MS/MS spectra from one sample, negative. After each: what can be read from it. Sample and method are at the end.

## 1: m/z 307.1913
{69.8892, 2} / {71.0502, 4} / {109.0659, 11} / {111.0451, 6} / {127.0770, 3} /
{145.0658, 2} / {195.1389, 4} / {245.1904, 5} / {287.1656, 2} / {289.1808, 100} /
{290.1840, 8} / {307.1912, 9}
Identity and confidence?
Composition C18H27O4-; not identified further. CE 27.5.

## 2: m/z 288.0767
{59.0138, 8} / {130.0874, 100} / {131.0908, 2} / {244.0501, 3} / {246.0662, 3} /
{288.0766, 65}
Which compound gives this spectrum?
Small ions: 130.0874 C6H12NO2-, 59.0138 C2H3O2-. Formula candidates: C8H20NO6P2- 0.37. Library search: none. CE 27.5.

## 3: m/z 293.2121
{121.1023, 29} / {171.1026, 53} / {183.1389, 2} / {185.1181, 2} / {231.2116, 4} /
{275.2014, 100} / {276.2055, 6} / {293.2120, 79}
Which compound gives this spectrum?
Composition C18H29O3-; not identified further. CE 27.5.

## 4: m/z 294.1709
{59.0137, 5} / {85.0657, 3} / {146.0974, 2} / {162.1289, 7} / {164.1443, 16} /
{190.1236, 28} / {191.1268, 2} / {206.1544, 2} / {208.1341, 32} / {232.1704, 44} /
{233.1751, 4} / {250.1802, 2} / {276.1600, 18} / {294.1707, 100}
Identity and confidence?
Ion C16H24NO4-, likely [M-H]- of C16H25NO4; structure open. Estimated probability 0.99. CE 27.5.
Fragment ions: 294.1707 C16H24NO4- precursor; 208.1341 C12H18NO2- loss of C4H6O2; 190.1236 C12H16NO-; 164.1443 C11H18N-; 162.1289 C11H16N-; 146.0974 C10H12N-; 85.0657 C5H9O-; 59.0137 C2H3O2-

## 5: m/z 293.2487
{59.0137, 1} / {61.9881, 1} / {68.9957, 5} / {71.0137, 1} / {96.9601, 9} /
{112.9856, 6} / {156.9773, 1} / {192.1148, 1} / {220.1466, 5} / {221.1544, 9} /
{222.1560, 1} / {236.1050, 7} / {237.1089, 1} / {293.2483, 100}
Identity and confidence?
Small ions: 71.0137 C3H3O2-, 59.0137 C2H3O2-. No confident formula. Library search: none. CE 27.5.

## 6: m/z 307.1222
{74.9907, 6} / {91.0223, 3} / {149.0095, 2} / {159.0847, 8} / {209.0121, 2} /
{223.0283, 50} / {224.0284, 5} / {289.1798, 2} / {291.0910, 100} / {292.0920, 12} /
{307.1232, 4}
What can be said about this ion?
Formula candidates: C13H23O6S- 0.80; C16H20ClN2O2- 0.13. Top candidate: [M-H]- of C13H24O6S. If C13H23O6S-: fragments: 291.0910 C12H19O6S-, 223.0283 C7H11O6S-, 159.0847 C8H15OS-, 74.9907 C2H3OS-. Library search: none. CE 27.5.

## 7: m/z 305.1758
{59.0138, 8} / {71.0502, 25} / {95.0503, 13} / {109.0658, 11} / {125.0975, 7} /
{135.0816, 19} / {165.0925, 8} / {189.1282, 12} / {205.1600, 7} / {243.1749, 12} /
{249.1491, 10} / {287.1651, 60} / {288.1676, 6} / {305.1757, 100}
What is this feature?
Ion C18H25O4-, likely [M-H]- of C18H26O4; structure open. Estimated probability 0.98. CE 27.5.
Structure candidates for C18H26O4 [M-H]-, most likely first: 9% CCC(O)C=CC1C(=O)C=CC1CC=CCCCCC(=O)O; 5% CCC(=O)C=CC1=C(CCCCCCCC(=O)O)C(=O)CC1 (in silico); 86% something else
Fragment ions: 305.1757 C18H25O4- precursor; 205.1600 C14H21O-; 189.1282 C13H17O-; 165.0925 C10H13O2-; 135.0816 C9H11O-; 125.0975 C8H13O-; 109.0658 C7H9O-; 95.0503 C6H7O-; 71.0502 C4H7O-; 59.0138 C2H3O2-

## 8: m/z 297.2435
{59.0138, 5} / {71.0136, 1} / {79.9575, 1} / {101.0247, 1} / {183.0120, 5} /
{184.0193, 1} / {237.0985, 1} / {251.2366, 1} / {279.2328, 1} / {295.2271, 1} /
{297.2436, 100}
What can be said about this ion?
Composition C18H33O3-; not identified further. CE 27.5.

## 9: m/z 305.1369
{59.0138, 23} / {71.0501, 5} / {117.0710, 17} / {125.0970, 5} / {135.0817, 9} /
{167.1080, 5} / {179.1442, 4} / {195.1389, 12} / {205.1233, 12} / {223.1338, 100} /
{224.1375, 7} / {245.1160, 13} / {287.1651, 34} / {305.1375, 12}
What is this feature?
Mass differences fit C2H4O2 to 245.1160. Small ions: 135.0817 C9H11O-, 117.0710 C9H9-, 71.0501 C4H7O-, 59.0138 C2H3O2-. No confident formula. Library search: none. CE 27.5.

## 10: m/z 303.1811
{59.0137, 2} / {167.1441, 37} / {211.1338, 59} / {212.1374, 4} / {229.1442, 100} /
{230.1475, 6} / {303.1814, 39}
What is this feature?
Composition C15H27O6-; not identified further. CE 27.5.

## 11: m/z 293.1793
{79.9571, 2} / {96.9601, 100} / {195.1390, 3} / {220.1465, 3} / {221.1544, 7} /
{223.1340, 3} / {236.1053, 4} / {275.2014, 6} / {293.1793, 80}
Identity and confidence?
[M-H]- of C14H30O4S; a weak lead is Myristyl sulfate, CCCCCCCCCCCCCCOS(=O)(=O)O or something close to it. Class: Organic sulfuric acids and derivatives. Estimated probability 0.50. CE 27.5.
Structure candidates for C14H30O4S [M-H]-, most likely first: 50% Myristyl sulfate, CCCCCCCCCCCCCCOS(=O)(=O)O; 11% sodium-tetradecyl-sulfate, CCCCC(CC)CCC(CC(C)C)OS(=O)(=O)O; 39% something else
Fragment ions: 293.1793 C14H29O4S- precursor; 221.1544 C14H21O2- loss of H8O2S; 96.9601 HO4S-

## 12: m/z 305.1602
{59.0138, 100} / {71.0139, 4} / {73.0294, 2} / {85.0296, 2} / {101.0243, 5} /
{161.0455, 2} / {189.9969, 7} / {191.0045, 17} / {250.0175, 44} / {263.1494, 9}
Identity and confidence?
Small ions: 101.0243 C4H5O3-, 59.0138 C2H3O2-. No confident formula. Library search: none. CE 27.5.

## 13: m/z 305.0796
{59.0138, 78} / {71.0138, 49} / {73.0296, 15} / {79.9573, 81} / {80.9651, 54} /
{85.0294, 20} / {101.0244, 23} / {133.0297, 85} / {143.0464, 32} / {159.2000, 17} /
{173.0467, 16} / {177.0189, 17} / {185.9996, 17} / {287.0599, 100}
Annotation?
Small ions: 143.0464 C5H7N2O3-, 101.0244 C4H5O3-, 85.0294 C4H5O2-, 73.0296 C3H5O2-, 71.0138 C3H3O2-, 59.0138 C2H3O2-. No confident formula. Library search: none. CE 27.5.

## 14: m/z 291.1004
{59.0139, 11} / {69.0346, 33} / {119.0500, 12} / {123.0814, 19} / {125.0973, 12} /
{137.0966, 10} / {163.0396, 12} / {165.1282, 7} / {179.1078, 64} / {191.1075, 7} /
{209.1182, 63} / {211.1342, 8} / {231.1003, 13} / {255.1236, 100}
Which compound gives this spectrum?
Best ion formula, uncertain: C13H20ClO5-. Estimated probability 0.83. CE 27.5.
Fragment ions: 211.1342 C12H19O3- loss of CHClO2; 209.1182 C12H17O3- loss of CH3ClO2; 191.1075 C12H15O2- loss of CH5ClO3; 179.1078 C11H15O2-; 165.1282 C11H17O-; 125.0973 C8H13O-; 123.0814 C8H11O-; 119.0500 C8H7O-; 69.0346 C4H5O-; 59.0139 C2H3O2-

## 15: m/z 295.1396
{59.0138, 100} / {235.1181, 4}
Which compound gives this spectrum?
Ion C12H23O8-, likely [M+CH3COO]- of C10H20O6; structure open. Estimated probability 0.87. CE 27.5.
Fragment ions: 59.0138 C2H3O2-

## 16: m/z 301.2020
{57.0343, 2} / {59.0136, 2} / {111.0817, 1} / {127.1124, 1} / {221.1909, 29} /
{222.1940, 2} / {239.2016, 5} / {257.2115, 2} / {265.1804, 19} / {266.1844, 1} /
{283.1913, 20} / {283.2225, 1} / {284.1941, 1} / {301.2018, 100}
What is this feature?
[M-H]- of C16H30O5; a weak lead is xi-8-Hydroxyhexadecanedioic acid, O=C(O)CCCCCCCC(O)CCCCCCC(=O)O or something close to it. CE 27.5.

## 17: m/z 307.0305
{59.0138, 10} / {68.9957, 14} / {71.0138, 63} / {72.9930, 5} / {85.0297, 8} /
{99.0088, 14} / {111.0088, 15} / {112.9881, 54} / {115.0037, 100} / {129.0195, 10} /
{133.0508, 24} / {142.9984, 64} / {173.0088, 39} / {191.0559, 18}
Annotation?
Best ion formula, uncertain: C10H11O11-. Estimated probability 0.60. CE 27.5.
Fragment ions: 191.0559 C7H11O6-; 173.0088 C6H5O6-; 142.9984 C5H3O5-; 129.0195 C5H5O4-; 115.0037 C4H3O4-; 112.9881 C4HO4-; 111.0088 C5H3O3-; 99.0088 C4H3O3-; 85.0297 C4H5O2-; 72.9930 C2HO3-; 71.0138 C3H3O2-; 59.0138 C2H3O2-

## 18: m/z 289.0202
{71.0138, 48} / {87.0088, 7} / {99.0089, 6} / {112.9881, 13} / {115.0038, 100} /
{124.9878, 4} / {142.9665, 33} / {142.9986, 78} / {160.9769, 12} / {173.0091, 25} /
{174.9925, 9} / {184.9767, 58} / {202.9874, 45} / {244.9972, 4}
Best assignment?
Ion C10H9O10-, likely [M-H]- of C10H10O10; structure open. Estimated probability 0.73. CE 27.5.
Structure candidates for C10H10O10 [M-H]-, most likely first: 22% O=C(O)C=CC(=O)OC(O)(CO)C1OC(=O)C(O)=C1O; 5% O=C(O)C=CC(=O)OC(=O)CC(O)(CC(=O)O)C(=O)O; 3% O=C1CCC(=O)OC(O)(C2OC(=O)C(O)=C2O)C(O)O1; 70% something else
Fragment ions: 173.0091 C6H5O6-; 142.9986 C5H3O5-; 115.0038 C4H3O4-; 112.9881 C4HO4-; 99.0089 C4H3O3-; 87.0088 C3H3O3-; 71.0138 C3H3O2-

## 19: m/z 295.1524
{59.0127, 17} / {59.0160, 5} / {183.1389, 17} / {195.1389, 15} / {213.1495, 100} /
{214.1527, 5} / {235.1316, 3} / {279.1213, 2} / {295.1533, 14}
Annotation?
No confident formula. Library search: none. CE 27.5.

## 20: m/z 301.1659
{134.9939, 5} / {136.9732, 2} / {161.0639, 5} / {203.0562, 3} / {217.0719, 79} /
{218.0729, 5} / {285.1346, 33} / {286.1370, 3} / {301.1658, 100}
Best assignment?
Formula candidates: C15H25O6- 0.90. Top candidate: [M-H]- of C15H26O6. If C15H25O6-: fragments: 285.1346 C14H21O6-, 217.0719 C9H13O6-, 134.9939 C3H3O6-. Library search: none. CE 27.5.

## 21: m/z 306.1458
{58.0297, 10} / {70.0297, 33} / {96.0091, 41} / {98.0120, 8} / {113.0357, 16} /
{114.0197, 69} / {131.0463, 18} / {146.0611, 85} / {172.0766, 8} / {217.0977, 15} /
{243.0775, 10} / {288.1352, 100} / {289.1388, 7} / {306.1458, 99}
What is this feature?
Ion C15H20N3O4-, likely [M-H]- of C15H21N3O4; structure open. Class: Carboxylic acids and derivatives. Estimated probability 0.99. CE 27.5.
Structure candidates for C15H21N3O4 [M-H]-, most likely first: 16% CN(C)C(Cc1ccccc1)C(=O)NC(CC(N)=O)C(=O)O (in silico); 84% something else
Fragment ions: 306.1458 C15H20N3O4- precursor; 243.0775 C13H11N2O3- loss of C2H9NO; 172.0766 C11H10NO-; 146.0611 C9H8NO-; 131.0463 C4H7N2O3-; 114.0197 C4H4NO3-; 113.0357 C4H5N2O2-; 96.0091 C4H2NO2-; 70.0297 C3H4NO-; 58.0297 C2H4NO-

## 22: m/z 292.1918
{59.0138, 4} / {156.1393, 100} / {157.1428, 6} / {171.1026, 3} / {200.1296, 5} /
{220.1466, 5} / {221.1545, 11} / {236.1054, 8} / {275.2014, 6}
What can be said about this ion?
Likely Nonivamide, CCCCCCCCC(=O)NCc1ccc(O)c(OC)c1 (C17H27NO3, [M-H]-). Class: Phenols. Estimated probability 0.73. CE 27.5.
Structure candidates for C17H27NO3 [M-H]-, most likely first: 73% Nonivamide, CCCCCCCCC(=O)NCc1ccc(O)c(OC)c1; 16% Nordihydrocapsaicin, COc1cc(CNC(=O)CCCCCC(C)C)ccc1O; 11% something else
Fragment ions: 221.1545 C14H21O2- loss of C3H5NO; 200.1296 C10H18NO3- loss of C7H8; 156.1393 C9H18NO- (piece *NC(=O)CCCCCCCC); 59.0138 C2H3O2-

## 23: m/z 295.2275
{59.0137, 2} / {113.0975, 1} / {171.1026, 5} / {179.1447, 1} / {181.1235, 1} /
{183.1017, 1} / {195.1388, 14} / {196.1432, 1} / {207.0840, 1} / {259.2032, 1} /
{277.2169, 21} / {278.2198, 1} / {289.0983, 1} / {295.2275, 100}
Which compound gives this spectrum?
Composition C18H31O3-; not identified further. CE 27.5.

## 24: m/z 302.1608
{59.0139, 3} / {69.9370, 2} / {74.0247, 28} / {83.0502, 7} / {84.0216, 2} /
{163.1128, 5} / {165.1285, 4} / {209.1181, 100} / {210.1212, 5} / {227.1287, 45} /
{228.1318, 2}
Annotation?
Best ion formula, uncertain: C14H24NO6-. Estimated probability 0.74. CE 27.5.
Fragment ions: 227.1287 C12H19O4- loss of C2H5NO2; 209.1181 C12H17O3- loss of C2H7NO3; 163.1128 C11H15O-; 83.0502 C5H7O-; 74.0247 C2H4NO2-

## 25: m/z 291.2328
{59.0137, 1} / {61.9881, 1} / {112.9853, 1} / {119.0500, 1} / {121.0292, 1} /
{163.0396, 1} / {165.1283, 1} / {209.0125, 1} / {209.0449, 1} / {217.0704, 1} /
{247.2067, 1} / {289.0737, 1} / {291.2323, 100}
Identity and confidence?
Composition C19H31O2-; not identified further. CE 27.5.

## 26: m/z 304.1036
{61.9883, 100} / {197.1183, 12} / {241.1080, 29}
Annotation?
Best ion formula, uncertain: C12H18NO8-. Estimated probability 0.53. CE 27.5.
Fragment ions: 197.1183 C11H17O3-

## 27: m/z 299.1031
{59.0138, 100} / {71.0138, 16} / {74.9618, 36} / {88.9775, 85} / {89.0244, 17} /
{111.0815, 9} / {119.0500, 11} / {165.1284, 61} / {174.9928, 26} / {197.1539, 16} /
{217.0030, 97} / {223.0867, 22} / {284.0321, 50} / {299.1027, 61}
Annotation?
Small ions: 111.0815 C7H11O-, 89.0244 C3H5O3-, 71.0138 C3H3O2-, 59.0138 C2H3O2-. Commonly read as 89.0244 (lactate), though other structures fit. No confident formula. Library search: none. CE 27.5.

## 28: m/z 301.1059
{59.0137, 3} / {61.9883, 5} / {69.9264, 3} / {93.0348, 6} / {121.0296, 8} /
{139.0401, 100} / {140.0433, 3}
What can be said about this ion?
Small ions: 139.0401 C7H7O3-, 93.0348 C6H5O-. No confident formula. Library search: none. CE 27.5.

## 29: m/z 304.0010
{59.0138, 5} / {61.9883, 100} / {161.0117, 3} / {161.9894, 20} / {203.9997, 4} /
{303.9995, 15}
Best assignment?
Small ions: 59.0138 C2H3O2-. No confident formula. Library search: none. CE 27.5.

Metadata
Source given for the study: Broussonetia papyrifera
Mass spectrometer: Q Exactive
Study: Reference metabolome of Broussonetia papyrifera, several tissues, redundant spectra removed
